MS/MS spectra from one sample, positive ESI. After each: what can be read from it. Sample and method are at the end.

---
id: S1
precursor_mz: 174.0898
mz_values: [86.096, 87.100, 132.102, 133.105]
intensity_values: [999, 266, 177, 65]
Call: By mass alone: 86.096 C5H12N+. RT = 1.0 min

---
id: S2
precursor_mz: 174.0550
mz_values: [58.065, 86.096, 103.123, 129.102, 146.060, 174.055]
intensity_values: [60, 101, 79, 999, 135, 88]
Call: Losses from the precursor: CO to 146.060. Tentative composition C10H8NO2+. Another ion of the same compound would help confirm this. Some main peaks are unassigned, so the spectrum may be mixed. RT = 2.9 min

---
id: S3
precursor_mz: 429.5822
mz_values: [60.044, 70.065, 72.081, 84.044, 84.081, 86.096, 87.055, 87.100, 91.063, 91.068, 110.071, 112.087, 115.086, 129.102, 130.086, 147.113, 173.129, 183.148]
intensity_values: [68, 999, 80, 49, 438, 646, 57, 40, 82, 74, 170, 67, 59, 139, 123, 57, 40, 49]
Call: By mass alone: 86.096 C5H12N+, 84.081 C5H10N+, 70.065 C4H8N+. RT = 3.1 min

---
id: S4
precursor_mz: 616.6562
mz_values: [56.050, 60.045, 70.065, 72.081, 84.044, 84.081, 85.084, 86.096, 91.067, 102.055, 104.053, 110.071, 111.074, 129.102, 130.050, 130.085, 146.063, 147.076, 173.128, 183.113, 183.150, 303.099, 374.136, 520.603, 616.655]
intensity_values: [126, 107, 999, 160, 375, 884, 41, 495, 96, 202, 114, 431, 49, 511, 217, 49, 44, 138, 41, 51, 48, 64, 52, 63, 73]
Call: By mass alone: 129.102 C6H13N2O+, 84.081 C5H10N+, 70.065 C4H8N+. RT = 3.2 min

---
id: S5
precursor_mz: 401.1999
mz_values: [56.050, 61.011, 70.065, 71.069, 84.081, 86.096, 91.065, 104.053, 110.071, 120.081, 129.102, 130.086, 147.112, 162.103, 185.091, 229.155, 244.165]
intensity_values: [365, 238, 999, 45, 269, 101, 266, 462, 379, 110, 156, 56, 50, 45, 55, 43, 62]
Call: By mass alone: 110.071 C5H8N3+, 70.065 C4H8N+, 56.050 C3H6N+. Candidate ion formulas, none certain: C21H29N4O2S+, score 0.22. RT = 3.6 min

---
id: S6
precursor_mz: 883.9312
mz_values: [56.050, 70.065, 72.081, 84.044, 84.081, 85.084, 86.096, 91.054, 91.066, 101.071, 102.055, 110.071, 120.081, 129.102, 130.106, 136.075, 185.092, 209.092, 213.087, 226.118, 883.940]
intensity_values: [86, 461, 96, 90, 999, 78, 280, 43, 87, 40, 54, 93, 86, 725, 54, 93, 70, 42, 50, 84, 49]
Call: By mass alone: 129.102 C6H13N2O+, 84.081 C5H10N+, 70.065 C4H8N+. RT = 3.9 min

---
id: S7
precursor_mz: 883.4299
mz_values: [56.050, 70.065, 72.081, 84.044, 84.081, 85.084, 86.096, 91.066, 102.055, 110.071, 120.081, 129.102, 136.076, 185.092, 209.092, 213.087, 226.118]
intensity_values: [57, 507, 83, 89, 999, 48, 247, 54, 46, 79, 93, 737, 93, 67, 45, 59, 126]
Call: By mass alone: 129.102 C6H13N2O+, 84.081 C5H10N+, 70.065 C4H8N+. RT = 3.9 min

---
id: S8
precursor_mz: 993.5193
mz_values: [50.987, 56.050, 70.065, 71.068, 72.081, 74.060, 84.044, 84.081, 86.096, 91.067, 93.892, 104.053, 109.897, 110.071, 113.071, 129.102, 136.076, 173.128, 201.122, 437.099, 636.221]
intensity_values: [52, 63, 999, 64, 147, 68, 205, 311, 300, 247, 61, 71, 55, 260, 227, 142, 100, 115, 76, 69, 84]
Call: By mass alone: 86.096 C5H12N+, 84.081 C5H10N+, 70.065 C4H8N+. RT = 4.0 min

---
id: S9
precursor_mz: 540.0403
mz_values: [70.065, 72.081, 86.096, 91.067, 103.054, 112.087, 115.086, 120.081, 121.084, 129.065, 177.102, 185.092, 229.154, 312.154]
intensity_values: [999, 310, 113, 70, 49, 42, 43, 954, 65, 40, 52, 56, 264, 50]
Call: By mass alone: 120.081 C8H10N+, 72.081 C4H10N+, 70.065 C4H8N+. RT = 4.1 min

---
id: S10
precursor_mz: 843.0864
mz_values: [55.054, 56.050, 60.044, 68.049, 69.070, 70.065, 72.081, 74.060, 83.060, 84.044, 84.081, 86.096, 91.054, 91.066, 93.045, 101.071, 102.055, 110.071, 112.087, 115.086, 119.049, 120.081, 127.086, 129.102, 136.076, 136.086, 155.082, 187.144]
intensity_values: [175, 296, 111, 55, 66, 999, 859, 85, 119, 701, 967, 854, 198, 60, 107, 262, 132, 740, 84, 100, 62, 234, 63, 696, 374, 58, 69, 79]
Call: By mass alone: 84.081 C5H10N+, 72.081 C4H10N+, 70.065 C4H8N+. RT = 4.5 min

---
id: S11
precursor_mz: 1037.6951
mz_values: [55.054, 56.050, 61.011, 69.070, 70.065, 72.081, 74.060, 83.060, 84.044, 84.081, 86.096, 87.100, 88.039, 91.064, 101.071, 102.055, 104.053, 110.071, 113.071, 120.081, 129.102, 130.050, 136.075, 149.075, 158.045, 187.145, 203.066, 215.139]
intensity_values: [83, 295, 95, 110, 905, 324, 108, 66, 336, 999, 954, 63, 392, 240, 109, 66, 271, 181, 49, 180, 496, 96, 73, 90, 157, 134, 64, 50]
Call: By mass alone: 86.096 C5H12N+, 84.081 C5H10N+, 70.065 C4H8N+. RT = 4.5 min

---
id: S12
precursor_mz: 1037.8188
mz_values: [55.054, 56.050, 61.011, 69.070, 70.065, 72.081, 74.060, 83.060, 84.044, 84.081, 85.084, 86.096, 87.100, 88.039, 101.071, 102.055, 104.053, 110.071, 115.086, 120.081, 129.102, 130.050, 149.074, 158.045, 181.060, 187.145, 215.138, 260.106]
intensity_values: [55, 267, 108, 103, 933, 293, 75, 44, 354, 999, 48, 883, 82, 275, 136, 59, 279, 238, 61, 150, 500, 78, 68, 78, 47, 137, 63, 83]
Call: By mass alone: 86.096 C5H12N+, 84.081 C5H10N+, 70.065 C4H8N+. RT = 4.5 min

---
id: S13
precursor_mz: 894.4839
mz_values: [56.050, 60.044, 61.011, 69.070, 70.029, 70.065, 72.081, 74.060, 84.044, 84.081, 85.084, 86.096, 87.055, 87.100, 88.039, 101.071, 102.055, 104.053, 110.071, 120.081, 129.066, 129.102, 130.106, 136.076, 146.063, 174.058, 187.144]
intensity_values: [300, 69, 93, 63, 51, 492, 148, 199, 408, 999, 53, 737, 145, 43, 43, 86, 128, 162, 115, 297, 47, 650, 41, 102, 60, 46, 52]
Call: By mass alone: 129.102 C6H13N2O+, 86.096 C5H12N+, 84.081 C5H10N+. RT = 4.6 min

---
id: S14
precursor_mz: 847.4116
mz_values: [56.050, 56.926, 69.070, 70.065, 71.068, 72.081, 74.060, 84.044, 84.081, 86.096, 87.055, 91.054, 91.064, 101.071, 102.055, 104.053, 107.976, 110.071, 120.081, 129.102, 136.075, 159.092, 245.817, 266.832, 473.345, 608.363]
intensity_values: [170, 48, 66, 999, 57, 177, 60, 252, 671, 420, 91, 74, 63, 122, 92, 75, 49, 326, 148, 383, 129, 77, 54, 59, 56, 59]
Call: By mass alone: 86.096 C5H12N+, 84.081 C5H10N+, 70.065 C4H8N+. RT = 4.6 min

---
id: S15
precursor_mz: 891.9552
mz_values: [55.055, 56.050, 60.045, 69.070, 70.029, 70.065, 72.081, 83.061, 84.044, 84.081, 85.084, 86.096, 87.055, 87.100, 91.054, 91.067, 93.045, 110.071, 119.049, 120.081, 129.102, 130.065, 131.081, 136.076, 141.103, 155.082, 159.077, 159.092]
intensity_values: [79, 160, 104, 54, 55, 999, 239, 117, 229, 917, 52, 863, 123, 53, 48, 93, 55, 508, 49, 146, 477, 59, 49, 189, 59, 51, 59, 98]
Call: By mass alone: 86.096 C5H12N+, 84.081 C5H10N+, 70.065 C4H8N+. RT = 4.6 min

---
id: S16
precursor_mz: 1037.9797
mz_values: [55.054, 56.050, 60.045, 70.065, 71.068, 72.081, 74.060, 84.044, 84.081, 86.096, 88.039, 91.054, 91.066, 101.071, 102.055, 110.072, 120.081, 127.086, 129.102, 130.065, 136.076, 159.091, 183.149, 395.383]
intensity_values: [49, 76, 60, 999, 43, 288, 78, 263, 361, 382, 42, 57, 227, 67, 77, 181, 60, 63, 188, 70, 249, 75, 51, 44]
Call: By mass alone: 86.096 C5H12N+, 84.081 C5H10N+, 70.065 C4H8N+. RT = 4.7 min

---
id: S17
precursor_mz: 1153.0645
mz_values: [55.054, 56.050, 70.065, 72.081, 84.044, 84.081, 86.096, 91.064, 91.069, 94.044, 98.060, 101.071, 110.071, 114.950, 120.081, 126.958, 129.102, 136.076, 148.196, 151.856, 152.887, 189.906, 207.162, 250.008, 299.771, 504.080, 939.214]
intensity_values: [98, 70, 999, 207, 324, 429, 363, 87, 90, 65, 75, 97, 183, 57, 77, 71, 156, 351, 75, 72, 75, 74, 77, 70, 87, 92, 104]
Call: By mass alone: 86.096 C5H12N+, 84.081 C5H10N+, 70.065 C4H8N+. RT = 4.7 min

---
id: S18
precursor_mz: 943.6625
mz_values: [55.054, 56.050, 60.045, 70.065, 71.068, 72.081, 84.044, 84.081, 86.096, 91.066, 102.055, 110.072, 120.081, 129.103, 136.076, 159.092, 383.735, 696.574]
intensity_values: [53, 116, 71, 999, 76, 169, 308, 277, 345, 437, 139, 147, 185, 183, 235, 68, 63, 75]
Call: By mass alone: 86.096 C5H12N+, 84.044 C4H6NO+, 70.065 C4H8N+. RT = 4.7 min

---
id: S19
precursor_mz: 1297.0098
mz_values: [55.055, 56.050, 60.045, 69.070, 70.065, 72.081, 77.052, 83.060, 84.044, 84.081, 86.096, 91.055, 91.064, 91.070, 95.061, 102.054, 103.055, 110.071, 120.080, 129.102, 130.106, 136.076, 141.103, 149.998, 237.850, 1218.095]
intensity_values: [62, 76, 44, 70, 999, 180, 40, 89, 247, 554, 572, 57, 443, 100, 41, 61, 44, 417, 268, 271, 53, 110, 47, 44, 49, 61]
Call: By mass alone: 86.096 C5H12N+, 84.081 C5H10N+, 70.065 C4H8N+. RT = 4.7 min

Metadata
Organism: Mus musculus
Acquired on: Q Exactive
Material: feces
Genotype: wild type
Extract: 70% methanol
Dataset: BAAT knockout mouse metabolome
Tags: Mouse, bile acid, BAAT
Accession: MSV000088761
